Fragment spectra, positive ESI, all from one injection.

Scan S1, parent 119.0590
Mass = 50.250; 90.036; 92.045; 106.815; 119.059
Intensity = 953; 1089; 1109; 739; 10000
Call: Best ion formula, uncertain: C7H7N2+. May be an in-source fragment. RT 191 s.

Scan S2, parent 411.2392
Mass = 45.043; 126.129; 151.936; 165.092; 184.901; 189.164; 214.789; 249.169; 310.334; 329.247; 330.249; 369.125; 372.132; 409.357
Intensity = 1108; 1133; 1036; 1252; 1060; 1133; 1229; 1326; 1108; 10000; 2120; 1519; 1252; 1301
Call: Fragments with one fitting formula: 126.129 C8H16N+. RT 594 s.

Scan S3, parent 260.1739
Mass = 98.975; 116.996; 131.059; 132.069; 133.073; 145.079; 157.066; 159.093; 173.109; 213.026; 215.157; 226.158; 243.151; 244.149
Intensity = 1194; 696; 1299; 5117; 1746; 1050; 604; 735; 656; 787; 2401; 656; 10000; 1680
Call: Ranked ion formulas (unconfirmed): C15H22N3O+, score 0.91. If right, neutral C15H21N3O, [M+H]+. If C15H22N3O+: fragment formulas: 243.151 C15H19N2O+, 215.157 C14H19N2+, 159.093 C10H11N2+, 157.066 C11H9O+, 131.059 C8H7N2+. RT 180 s.

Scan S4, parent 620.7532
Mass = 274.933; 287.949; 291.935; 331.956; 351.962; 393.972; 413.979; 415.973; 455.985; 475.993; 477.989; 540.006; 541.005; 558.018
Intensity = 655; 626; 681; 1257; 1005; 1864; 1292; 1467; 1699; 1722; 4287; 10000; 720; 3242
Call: Reads as inorganic or metal-containing ion. Estimated probability 0.80. RT 125 s.

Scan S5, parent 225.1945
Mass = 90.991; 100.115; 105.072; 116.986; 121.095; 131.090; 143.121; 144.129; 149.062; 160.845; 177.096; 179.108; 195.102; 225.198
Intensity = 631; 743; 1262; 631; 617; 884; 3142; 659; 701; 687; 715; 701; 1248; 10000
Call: Best ion formula, uncertain: C13H25N2O+. RT 335 s.

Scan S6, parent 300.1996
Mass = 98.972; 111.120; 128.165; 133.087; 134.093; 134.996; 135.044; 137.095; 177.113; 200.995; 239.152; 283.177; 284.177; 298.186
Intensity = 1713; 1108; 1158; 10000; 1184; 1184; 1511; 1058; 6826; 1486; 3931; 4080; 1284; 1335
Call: The ion is C12H30NO7+. This scan alone may not settle the call. RT 154 s.

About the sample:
Mass spectrometer: impact
Sample metadata: material: sea surface water; extract: C18 solid-phase filter; method: injection 20 uL
Project: CAICE CARB C18 Aerosol Headspace Samples Maxis Impact LCMS Runs
